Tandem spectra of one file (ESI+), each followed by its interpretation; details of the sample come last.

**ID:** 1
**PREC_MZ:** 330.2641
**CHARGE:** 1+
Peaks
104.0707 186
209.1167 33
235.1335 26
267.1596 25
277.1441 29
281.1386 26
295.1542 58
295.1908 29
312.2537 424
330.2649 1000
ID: The ion is C18H36NO4+. Elutes at 7.1 min.
Assigned peaks: 104.0707 C4H10NO2+; 312.2537 C18H34NO3+ (H2O lost); 330.2649 C18H36NO4+ (precursor)

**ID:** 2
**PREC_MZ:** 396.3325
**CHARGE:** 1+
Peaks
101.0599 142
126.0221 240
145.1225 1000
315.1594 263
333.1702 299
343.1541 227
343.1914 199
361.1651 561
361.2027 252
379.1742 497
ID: Best ion formula, uncertain: C20H46NO6+. This ion alone may not settle the call. Some main peaks are unassigned, so the spectrum may be mixed. Elutes at 7.3 min.

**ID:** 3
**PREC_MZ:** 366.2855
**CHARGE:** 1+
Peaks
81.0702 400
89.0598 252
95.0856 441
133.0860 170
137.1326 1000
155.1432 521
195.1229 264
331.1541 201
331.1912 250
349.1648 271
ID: Best ion formula, uncertain: C18H40NO6+. Elutes at 7.8 min.
Assigned peaks: 81.0702 C6H9+; 89.0598 C4H9O2+; 95.0856 C7H11+; 133.0860 C6H13O3+; 137.1326 C10H17+; 155.1432 C10H19O+; 195.1229 C8H19O5+ (C10H21NO lost)

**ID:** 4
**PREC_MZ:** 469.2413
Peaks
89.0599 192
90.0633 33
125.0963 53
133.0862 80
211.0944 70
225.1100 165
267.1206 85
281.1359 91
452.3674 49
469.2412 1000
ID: Best ion formula, uncertain: C22H38NaO9+. Elutes at 9.3 min.
Assigned peaks: 89.0599 C4H9O2+; 125.0963 C8H13O+; 133.0862 C6H13O3+; 211.0944 C9H16NaO4+; 225.1100 C10H18NaO4+; 267.1206 C12H20NaO5+; 281.1359 C13H22NaO5+ (C9H16O4 lost); 469.2412 C22H38NaO9+ (precursor)

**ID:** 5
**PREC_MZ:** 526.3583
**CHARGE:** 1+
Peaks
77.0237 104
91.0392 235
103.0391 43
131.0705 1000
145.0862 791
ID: Ranked ion formulas (unconfirmed): C25H52NO10+, score 0.56. If right, neutral C25H48O10, [M+NH4]+. Under C25H52NO10+: main product ions: 145.0862 C7H13O3+, 131.0705 C6H11O3+, 103.0391 C4H7O3+, 91.0392 C3H7O3+, 77.0237 C2H5O3+. Elutes at 9.3 min.

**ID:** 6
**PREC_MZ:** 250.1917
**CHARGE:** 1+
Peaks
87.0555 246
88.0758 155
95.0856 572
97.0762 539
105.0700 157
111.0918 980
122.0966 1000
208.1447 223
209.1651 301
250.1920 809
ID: Ranked ion formulas (unconfirmed): C14H24N3O+, score 0.70. If right, neutral C14H23N3O, [M+H]+. Under C14H24N3O+: peaks explained: 209.1651 C12H21N2O+, 208.1447 C11H18N3O+, 122.0966 C8H12N+, 111.0918 C6H11N2+, 105.0700 C8H9+, 97.0762 C5H9N2+, 95.0856 C7H11+, 88.0758 C4H10NO+, 87.0555 C3H7N2O+. Precursor loses C3H6 to 208.1447. Elutes at 9.6 min.

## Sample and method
Source given for the study: environmental samples
Acquired on: Q Exactive
Study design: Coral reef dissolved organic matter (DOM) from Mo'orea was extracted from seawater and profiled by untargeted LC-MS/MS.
Material: seawater DOM (PPL extract)
Method: Q Exactive LC-MS/MS, PPL extract
Setting: coral reef, Mo'orea
Study: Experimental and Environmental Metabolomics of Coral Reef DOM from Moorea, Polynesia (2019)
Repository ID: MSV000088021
